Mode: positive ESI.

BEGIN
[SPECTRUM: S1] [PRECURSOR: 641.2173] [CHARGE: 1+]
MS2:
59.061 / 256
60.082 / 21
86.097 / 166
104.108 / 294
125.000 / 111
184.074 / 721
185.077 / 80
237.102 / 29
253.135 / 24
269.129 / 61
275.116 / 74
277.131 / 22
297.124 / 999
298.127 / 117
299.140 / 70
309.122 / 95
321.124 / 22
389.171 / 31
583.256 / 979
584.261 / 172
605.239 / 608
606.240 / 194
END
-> Small ions: 104.108 C5H14NO+, 86.097 C5H12N+, 59.061 C2H7N2+. RT 118 s.

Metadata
Sample origin: Homo sapiens
Instrument: Q-Exactive
Preparation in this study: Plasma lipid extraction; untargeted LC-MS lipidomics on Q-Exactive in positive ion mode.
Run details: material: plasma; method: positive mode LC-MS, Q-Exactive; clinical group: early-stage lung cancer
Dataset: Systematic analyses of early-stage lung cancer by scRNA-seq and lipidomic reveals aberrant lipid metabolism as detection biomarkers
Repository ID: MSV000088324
